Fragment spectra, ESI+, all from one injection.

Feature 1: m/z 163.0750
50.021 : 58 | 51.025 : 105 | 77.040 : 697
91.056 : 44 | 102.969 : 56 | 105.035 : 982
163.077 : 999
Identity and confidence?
Best ion formula, uncertain: C10H11O2+. Possibly formed in the source. Retention 1.0 min.

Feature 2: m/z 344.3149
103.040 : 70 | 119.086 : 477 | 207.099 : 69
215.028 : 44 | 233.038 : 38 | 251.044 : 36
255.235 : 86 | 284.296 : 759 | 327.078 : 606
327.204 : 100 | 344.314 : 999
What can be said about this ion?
Losses from the precursor: C2H4O2 to 284.296. Main product ions: 284.296 C18H38NO+, 119.086 C9H11+, 103.040 C4H7O3+. Best ion formula, uncertain: C20H42NO3+. Estimated probability 0.61. Retention 1.5 min.

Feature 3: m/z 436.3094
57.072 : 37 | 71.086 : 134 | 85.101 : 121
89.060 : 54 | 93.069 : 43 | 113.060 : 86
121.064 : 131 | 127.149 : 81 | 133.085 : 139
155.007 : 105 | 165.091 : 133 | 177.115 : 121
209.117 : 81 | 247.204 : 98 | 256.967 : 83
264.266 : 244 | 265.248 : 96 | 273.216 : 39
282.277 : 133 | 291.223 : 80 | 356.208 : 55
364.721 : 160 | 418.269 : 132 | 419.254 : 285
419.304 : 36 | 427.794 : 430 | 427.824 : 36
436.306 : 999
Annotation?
Fragments with one fitting formula: 127.149 C9H19+, 89.060 C4H9O2+, 85.101 C6H13+, 71.086 C5H11+. No formula scored well. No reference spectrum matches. Retention 1.3 min.

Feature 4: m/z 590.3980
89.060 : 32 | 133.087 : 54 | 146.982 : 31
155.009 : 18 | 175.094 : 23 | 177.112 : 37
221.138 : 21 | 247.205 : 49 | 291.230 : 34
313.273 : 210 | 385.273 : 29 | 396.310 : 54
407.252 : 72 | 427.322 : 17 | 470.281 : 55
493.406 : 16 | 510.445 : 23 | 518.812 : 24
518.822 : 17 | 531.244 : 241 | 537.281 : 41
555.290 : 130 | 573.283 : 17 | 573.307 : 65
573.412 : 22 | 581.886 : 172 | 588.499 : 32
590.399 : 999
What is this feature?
Fragments with one fitting formula: 89.060 C4H9O2+. No formula scored well. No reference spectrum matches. Retention 1.1 min.

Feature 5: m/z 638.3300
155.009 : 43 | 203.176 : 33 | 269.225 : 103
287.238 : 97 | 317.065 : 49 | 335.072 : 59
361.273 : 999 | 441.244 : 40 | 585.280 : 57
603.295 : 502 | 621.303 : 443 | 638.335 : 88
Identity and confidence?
Losses from the precursor: NH3 to 621.303, H2O + NH3 to 603.295. Peaks explained: 621.303 C29H50O12P+, 603.295 C29H48O11P+, 361.273 C23H37O3+. Probably LPI 20:4, C29H49O12P, as [M+NH4]+. Estimated probability 0.71. Retention 0.7 min.

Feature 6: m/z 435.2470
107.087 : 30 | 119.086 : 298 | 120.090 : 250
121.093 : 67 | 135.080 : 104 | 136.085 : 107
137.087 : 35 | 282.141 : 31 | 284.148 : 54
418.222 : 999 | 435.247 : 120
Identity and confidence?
Losses from the precursor: NH3 to 418.222. Fragments with one fitting formula: 119.086 C9H11+. Tentative formulas, best first: C18H35N4O8+ (score 0.16, explains 80%). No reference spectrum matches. Retention 0.6 min.

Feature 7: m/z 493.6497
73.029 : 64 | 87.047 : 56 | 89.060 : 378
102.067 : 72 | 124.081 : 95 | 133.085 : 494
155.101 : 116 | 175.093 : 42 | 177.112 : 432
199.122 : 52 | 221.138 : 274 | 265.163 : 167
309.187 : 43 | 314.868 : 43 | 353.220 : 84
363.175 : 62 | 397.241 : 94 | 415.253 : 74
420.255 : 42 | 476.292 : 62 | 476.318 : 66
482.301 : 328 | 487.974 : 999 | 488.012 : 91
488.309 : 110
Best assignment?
Fragments with one fitting formula: 89.060 C4H9O2+, 73.029 C3H5O2+. Possible markers: 89.060 (polyethylene glycol unit). No formula scored well. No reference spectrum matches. Retention 0.4 min.

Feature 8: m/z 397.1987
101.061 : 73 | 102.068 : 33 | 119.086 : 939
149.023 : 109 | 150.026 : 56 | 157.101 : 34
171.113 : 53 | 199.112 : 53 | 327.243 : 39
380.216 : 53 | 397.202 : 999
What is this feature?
Fragments: 199.112 C14H15O+, 149.023 C8H5O3+, 119.086 C9H11+, 101.061 C5H9O2+. Best ion formula, uncertain: C24H29O5+. Estimated probability 0.58. Retention 0.6 min.
Possible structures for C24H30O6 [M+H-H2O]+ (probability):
Dimethyldibenzylidene sorbitol, Cc1ccc(C2OC3COC(c4ccc(C)c(C)c4)OC3C(C(O)CO)O2)cc1C, p=0.18
Cc1cc(C)cc(C2OC3COC(c4cc(C)cc(C)c4)OC3C(C(O)CO)O2)c1, p=0.03
something else, p=0.79

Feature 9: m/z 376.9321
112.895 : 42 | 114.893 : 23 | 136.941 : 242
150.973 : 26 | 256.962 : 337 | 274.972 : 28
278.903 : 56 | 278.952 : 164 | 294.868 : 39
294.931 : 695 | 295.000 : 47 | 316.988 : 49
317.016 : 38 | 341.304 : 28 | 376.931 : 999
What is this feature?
Likely inorganic or metal-containing ion. Estimated probability 0.80. Retention 0.5 min.

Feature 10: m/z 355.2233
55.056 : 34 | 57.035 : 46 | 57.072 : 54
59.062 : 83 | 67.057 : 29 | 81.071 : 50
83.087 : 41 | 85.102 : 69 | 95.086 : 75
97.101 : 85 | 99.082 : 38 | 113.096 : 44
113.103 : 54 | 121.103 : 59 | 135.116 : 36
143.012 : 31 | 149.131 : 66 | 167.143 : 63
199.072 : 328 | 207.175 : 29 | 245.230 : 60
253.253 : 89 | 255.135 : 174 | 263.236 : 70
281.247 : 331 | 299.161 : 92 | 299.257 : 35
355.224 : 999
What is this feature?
Losses from the precursor: C4H8 to 299.161. Best ion formula, uncertain: C16H36O6P+. The call may need more than this one scan. Estimated probability 0.62. Retention 1.2 min.

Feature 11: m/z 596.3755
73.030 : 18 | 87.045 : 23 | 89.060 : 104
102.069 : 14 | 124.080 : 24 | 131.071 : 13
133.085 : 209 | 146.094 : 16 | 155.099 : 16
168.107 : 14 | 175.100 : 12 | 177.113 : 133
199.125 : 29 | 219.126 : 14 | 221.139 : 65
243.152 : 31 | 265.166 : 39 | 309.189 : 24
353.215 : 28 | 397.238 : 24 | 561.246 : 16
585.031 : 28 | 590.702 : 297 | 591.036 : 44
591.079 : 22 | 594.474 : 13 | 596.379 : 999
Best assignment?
Fragments with one fitting formula: 89.060 C4H9O2+, 87.045 C4H7O2+. Possible markers: 89.060 (polyethylene glycol unit). No formula scored well. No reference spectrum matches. Retention 0.3 min.

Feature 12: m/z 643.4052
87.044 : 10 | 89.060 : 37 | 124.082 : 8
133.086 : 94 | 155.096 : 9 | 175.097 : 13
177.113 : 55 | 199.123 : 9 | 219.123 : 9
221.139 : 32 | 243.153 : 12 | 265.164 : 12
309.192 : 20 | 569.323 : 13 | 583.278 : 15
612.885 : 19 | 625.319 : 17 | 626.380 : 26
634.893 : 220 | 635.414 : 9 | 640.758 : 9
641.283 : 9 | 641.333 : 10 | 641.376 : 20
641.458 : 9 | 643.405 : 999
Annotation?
Losses from the precursor: NH3 to 626.380. Fragments with one fitting formula: 89.060 C4H9O2+. Possible markers: 89.060 (polyethylene glycol unit). No formula scored well. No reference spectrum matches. Retention 0.4 min.

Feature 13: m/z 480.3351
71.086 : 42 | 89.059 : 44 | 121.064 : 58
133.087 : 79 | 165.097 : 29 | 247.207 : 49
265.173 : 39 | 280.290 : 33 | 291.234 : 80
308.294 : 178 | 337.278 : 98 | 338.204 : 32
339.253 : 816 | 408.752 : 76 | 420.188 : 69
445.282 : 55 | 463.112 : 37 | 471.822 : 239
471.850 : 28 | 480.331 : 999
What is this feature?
Fragments with one fitting formula: 133.087 C6H13O3+, 89.059 C4H9O2+, 71.086 C5H11+. No formula scored well. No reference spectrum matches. Retention 1.3 min.

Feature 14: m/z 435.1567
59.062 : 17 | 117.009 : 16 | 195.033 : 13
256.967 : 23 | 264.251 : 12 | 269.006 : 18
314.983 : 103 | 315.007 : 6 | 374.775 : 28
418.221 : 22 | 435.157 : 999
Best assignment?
Best ion formula, uncertain: C24H28KO5+. This ion alone may not settle the call. Retention 1.2 min.

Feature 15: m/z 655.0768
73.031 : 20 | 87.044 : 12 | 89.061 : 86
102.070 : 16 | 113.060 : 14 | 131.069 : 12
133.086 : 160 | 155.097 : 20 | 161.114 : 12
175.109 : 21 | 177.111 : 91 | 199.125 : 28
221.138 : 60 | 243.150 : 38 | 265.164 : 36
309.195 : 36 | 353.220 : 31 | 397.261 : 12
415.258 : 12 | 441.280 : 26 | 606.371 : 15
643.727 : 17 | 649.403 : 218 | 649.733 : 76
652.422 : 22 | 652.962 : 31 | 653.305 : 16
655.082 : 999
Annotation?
Fragments with one fitting formula: 89.061 C4H9O2+, 87.044 C4H7O2+. Possible markers: 89.061 (polyethylene glycol unit). No formula scored well. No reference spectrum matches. Retention 0.3 min.

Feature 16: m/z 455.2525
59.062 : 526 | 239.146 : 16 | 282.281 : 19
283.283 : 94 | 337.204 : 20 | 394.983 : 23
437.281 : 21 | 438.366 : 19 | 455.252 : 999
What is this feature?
The ion is C26H35N2O5+. This ion alone may not settle the call. Retention 1.0 min.

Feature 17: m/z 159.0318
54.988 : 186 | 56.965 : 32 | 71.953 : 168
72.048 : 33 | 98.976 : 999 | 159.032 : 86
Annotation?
Likely inorganic or metal-containing ion. Estimated probability 0.80. Retention 1.1 min.

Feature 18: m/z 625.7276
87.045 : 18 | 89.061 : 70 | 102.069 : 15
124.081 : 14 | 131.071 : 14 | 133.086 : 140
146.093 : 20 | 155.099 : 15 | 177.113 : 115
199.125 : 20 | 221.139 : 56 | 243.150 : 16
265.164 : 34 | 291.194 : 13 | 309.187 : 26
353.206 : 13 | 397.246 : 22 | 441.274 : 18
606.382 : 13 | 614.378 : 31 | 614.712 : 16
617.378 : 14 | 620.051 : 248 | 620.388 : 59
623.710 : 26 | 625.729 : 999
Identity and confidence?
Fragments with one fitting formula: 131.071 C6H11O3+, 87.045 C4H7O2+. No formula scored well. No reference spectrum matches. Retention 0.3 min.

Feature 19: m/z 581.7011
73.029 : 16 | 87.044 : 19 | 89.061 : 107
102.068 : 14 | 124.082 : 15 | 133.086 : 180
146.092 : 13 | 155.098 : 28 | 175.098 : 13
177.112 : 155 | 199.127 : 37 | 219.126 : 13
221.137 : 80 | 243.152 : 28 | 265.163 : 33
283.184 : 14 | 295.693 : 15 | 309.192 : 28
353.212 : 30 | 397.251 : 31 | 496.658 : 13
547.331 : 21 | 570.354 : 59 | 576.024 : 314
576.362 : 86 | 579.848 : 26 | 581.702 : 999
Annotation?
Fragments with one fitting formula: 89.061 C4H9O2+, 87.044 C4H7O2+, 73.029 C3H5O2+. Possible markers: 89.061 (polyethylene glycol unit). No formula scored well. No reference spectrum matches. Retention 0.3 min.

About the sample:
Source: Mus musculus
Study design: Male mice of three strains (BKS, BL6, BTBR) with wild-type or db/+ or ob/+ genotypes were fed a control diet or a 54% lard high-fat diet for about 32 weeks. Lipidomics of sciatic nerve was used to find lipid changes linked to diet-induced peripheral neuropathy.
Sample: material: sciatic nerve; genotype: wild type; strain: BKS (C57BLKS/J); time: 36 weeks of age; treatment: control diet; method: QTOF positive mode
Data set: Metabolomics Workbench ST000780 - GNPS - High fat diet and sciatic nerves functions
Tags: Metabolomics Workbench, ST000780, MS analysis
